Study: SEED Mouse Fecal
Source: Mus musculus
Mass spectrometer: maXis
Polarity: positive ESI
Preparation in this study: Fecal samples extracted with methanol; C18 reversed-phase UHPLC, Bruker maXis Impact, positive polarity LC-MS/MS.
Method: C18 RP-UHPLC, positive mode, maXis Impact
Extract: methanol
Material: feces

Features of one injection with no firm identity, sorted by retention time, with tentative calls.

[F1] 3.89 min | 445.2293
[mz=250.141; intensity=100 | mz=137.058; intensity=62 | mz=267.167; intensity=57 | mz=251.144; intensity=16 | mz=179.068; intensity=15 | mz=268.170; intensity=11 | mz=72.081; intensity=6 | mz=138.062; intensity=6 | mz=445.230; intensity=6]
Main product ions: 250.141 C14H20NO3+, 137.058 C8H9O2+. Tentatively JBIR-94, COc1cc(CCC(=O)NCCCCNC(=O)CCc2ccc(O)c(OC)c2)ccc1O (C24H32N2O6, [M+H]+). Likely class: Phenols.
Chance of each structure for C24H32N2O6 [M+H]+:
JBIR-94, COc1cc(CCC(=O)NCCCCNC(=O)CCc2ccc(O)c(OC)c2)ccc1O: 66%
other: 34%

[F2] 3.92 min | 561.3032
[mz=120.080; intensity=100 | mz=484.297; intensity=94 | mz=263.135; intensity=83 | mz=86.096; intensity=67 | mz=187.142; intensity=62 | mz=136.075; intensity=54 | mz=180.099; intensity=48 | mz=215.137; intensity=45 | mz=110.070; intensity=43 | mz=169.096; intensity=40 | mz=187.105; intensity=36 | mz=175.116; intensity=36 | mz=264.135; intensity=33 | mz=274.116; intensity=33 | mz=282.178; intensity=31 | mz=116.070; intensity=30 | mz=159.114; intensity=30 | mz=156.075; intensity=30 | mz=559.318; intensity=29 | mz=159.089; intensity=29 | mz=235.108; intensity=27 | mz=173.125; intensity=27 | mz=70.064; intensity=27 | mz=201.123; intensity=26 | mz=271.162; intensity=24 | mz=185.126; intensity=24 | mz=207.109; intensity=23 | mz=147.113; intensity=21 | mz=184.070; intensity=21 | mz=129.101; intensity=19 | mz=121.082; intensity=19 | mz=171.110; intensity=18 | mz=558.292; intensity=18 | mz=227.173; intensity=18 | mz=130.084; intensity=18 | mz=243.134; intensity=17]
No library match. Formula: undetermined. Small ions: 116.070 C5H10NO2+, 86.096 C5H12N+, 70.064 C4H8N+.

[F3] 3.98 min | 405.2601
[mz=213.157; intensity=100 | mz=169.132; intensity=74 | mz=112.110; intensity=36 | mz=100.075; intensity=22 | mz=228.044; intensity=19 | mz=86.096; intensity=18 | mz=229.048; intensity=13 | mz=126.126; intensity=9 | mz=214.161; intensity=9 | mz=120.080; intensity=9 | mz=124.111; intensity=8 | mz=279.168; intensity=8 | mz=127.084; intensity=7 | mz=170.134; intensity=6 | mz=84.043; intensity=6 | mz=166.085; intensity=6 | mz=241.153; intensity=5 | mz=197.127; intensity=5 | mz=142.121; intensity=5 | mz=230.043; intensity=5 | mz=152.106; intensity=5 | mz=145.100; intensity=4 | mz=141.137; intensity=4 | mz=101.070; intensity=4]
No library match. Tentative formulas, best first: C19H37N2O7+ (76% of fragment height). Small ions: 126.126 C8H16N+, 112.110 C7H14N+, 86.096 C5H12N+.

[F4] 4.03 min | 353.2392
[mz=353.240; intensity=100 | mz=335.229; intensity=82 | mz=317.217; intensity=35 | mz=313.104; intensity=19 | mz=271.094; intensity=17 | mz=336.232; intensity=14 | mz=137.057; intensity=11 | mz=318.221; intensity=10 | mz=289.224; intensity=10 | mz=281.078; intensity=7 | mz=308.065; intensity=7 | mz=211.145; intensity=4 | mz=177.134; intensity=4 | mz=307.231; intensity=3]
Best ion formula, uncertain: C19H33N2O4+. A better scan would help confirm this.

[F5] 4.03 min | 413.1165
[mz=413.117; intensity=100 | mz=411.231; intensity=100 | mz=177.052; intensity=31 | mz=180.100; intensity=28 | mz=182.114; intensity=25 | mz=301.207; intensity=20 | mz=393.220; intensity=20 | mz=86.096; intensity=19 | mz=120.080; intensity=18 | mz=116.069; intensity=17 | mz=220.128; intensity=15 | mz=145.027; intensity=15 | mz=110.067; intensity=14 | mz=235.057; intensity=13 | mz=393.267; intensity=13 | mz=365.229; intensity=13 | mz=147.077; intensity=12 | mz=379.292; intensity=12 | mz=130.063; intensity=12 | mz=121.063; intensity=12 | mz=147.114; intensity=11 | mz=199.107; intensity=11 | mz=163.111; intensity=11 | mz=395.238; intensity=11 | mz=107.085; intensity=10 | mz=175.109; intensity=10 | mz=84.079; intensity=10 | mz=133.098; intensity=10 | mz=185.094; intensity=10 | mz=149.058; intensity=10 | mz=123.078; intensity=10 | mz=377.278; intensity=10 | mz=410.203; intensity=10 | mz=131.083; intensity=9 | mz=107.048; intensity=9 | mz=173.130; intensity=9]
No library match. Formula: undetermined. Small ions: 116.069 C5H10NO2+, 107.085 C8H11+, 86.096 C5H12N+, 84.079 C5H10N+.

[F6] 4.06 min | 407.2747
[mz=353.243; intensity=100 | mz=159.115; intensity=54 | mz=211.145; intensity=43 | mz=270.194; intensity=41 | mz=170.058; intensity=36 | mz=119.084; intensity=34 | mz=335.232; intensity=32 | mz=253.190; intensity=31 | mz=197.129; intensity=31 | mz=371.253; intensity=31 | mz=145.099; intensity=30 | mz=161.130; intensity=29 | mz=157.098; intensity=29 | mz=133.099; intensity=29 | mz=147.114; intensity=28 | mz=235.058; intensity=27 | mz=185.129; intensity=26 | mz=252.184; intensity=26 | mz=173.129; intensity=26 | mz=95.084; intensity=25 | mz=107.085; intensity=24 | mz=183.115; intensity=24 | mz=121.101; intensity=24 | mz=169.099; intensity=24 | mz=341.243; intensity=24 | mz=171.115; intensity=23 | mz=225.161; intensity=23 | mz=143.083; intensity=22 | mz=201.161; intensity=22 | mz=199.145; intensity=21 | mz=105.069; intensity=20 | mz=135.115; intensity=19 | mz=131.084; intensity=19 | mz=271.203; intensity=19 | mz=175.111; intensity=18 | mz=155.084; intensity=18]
Ion formula C24H39O5+; adduct and structure open. Likely class: Steroids and steroid derivatives. A better scan would help confirm this.

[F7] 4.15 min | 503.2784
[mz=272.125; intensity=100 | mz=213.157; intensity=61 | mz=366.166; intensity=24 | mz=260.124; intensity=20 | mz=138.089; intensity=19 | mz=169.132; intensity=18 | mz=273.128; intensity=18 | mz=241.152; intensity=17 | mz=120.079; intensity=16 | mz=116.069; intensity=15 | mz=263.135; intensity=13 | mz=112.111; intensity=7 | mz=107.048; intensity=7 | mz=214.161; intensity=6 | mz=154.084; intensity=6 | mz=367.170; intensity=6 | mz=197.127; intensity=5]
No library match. Formula: undetermined. Small ions: 116.069 C5H10NO2+, 112.111 C7H14N+.

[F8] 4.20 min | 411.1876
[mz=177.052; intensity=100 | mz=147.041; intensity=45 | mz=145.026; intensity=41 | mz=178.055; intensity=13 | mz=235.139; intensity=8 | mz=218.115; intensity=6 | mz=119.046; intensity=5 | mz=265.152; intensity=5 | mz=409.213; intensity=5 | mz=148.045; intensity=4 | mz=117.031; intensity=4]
Fragment formulas: 177.052 C10H9O3+, 147.041 C9H7O2+, 145.026 C9H5O2+. Likely COc1cc(C=CC(=O)NCCCCNC(=O)C=Cc2ccc(O)cc2)ccc1O (C23H26N2O5, [M+H]+). Likely class: Cinnamic acids and derivatives.
Chance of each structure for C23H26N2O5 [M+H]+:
COc1cc(C=CC(=O)NCCCCNC(=O)C=Cc2ccc(O)cc2)ccc1O: 70%
Coumaroyl feruloylputrescine, COc1cc(C=CC(=O)N(CCCCN)C(=O)C=Cc2ccc(O)cc2)ccc1O: 4%
other: 26%

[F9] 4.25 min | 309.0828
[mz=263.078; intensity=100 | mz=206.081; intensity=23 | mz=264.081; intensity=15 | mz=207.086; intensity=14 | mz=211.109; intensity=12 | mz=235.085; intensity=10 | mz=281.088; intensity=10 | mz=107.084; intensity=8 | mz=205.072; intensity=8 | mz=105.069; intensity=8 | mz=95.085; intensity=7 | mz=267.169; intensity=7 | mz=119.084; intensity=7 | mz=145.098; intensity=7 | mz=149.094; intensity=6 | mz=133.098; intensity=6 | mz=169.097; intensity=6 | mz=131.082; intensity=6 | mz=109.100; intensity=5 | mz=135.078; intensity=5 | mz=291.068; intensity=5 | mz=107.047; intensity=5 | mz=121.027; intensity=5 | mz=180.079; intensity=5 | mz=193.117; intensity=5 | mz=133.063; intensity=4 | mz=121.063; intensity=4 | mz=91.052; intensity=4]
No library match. Tentative formulas, best first: C12H13N4O6+ (87% of fragment height). The first would be C12H12N4O6 as [M+H]+. Small ions: 95.085 C7H11+.

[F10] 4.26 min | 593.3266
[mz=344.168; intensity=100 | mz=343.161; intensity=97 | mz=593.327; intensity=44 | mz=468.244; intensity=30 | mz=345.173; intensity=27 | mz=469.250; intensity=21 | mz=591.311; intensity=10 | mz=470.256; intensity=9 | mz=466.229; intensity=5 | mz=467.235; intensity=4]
Likely formula C33H44N4O6 ([M+H]+, ion C33H45N4O6+). Likely class: Tetrapyrroles and derivatives. A better scan would help confirm this.
Chance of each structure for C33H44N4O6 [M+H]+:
CCC1=C(C)C(=O)NC1CC1=NC(=Cc2[nH]c(CC3NC(=O)C(CC)C3C)c(C)c2CCC(=O)O)C(CCC(=O)O)=C1C (in silico): 10%
CCC=C(C)C(Cc1[nH]c(C=C2N=C(CC3NC(=O)C(C)=C3CC)C(C)=C2CCC(=O)O)c(CCC(=O)O)c1C)NC=O: 3%
other: 87%

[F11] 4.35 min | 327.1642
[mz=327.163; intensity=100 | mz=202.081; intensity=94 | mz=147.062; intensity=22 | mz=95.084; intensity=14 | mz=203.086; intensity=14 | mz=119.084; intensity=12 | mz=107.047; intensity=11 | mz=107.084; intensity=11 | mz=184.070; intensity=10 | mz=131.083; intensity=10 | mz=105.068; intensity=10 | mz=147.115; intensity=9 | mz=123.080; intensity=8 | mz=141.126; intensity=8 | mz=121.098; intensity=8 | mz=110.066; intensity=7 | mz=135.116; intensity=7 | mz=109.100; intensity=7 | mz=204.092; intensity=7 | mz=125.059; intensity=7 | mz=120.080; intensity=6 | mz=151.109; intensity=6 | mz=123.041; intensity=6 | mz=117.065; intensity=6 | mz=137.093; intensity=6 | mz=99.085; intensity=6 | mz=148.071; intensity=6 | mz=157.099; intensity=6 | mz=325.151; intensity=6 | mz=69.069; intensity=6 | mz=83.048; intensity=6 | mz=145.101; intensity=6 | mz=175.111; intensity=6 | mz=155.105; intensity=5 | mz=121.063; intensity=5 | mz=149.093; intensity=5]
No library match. Formula: undetermined. Small ions: 145.101 C11H13+, 120.080 C8H10N+, 69.069 C5H9+.

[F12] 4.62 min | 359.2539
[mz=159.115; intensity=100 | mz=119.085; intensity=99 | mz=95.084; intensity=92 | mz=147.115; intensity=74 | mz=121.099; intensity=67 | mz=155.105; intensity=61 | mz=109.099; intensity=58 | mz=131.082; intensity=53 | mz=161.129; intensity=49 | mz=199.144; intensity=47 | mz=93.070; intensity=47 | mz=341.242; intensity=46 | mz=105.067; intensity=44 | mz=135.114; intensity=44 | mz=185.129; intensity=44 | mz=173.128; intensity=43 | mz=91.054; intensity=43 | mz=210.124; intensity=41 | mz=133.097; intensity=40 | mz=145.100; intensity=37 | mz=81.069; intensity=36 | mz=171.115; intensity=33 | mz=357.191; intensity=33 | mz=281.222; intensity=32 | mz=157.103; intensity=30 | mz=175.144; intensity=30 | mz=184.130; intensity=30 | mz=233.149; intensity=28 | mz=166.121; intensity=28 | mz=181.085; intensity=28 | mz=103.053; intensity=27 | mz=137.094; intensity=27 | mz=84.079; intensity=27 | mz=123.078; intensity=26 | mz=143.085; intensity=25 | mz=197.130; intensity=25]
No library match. Tentative formulas, best first: C18H35N2O5+ (96% of fragment height). The first would be C18H34N2O5 as [M+H]+. If C18H35N2O5+: fragments: 159.115 C12H15+, 155.105 C9H15O2+, 147.115 C11H15+, 121.099 C9H13+, 119.085 C9H11+, 95.084 C7H11+. Neutral losses: H2O to 341.242.

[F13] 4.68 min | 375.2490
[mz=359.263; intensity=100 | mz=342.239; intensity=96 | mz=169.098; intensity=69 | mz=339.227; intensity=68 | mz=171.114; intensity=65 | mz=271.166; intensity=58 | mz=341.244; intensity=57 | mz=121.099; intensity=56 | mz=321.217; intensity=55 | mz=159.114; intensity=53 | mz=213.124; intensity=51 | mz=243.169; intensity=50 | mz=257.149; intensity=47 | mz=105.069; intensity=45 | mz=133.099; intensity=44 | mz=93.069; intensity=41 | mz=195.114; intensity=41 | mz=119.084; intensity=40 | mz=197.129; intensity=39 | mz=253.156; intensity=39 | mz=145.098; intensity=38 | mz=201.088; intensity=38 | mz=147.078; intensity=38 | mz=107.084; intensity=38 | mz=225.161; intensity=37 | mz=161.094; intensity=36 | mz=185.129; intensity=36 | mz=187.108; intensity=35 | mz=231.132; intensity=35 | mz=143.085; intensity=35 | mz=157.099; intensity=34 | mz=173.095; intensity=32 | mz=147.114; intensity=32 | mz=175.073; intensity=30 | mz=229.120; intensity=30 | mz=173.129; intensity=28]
Peaks explained: 339.227 C23H31O2+, 321.217 C23H29O+, 271.166 C18H23O2+, 169.098 C13H13+, 159.114 C12H15+, 121.099 C9H13+. Likely formula C23H34O4 ([M+H]+, ion C23H35O4+).
Chance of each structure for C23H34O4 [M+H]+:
Calcitroate, C=C1C(=CC=C2CCCC3(C)C2CCC3C(C)CC(=O)O)CC(O)CC1O: 7%
Digitoxigenin, CC12CCC(O)CC1CCC1C2CCC2(C)C(C3=CC(=O)OC3)CCC12O: 4%
other: 89%

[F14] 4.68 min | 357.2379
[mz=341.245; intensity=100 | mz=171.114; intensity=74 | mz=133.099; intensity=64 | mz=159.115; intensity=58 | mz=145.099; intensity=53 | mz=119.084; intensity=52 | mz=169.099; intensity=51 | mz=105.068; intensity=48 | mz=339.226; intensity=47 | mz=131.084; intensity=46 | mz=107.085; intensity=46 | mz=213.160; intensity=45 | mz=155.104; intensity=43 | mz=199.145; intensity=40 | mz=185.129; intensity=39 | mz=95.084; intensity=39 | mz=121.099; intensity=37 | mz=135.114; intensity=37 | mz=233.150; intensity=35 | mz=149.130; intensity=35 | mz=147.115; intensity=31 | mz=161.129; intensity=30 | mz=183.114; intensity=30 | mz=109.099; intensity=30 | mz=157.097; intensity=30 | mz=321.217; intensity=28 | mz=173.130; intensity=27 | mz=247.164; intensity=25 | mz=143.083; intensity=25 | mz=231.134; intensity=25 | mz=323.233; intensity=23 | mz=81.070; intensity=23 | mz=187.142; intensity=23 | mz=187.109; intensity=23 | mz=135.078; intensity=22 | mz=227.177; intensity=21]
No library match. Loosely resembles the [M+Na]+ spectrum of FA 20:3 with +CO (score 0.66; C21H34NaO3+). Formula: undetermined. Neutral losses: H2O to 339.226, 2 H2O to 321.217. Small ions: 81.070 C6H9+.

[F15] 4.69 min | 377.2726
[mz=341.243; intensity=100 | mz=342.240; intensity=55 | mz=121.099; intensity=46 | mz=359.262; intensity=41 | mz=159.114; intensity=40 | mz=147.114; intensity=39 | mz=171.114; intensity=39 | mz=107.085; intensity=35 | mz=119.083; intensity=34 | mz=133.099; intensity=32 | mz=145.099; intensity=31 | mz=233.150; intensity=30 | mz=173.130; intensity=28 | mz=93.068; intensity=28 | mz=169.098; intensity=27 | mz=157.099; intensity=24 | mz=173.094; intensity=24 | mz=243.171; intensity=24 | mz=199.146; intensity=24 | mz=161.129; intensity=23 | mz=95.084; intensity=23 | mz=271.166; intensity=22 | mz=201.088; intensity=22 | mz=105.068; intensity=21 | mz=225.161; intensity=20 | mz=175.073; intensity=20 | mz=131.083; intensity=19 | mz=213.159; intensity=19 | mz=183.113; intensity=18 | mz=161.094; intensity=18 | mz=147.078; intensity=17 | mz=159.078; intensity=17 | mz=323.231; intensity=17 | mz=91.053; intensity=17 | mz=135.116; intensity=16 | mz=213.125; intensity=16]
Best ion formula, uncertain: C23H37O4+. Another ion of the same compound would help confirm this.

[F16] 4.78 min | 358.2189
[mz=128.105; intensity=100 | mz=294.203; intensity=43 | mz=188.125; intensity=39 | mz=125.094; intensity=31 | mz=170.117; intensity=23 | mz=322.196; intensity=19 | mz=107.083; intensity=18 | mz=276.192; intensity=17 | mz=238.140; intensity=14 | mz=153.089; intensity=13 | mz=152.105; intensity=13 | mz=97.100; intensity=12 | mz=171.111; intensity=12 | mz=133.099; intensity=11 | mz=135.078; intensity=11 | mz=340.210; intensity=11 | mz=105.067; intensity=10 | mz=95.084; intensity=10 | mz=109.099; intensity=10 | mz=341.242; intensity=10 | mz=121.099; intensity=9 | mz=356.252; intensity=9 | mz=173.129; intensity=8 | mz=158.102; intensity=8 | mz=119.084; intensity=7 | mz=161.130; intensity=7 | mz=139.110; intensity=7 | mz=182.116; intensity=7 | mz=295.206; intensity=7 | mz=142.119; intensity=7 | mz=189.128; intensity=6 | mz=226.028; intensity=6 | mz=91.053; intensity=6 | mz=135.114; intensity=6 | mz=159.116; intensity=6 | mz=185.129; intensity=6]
Best ion formula, uncertain: C18H32NO6+. The call may need more than this one scan.
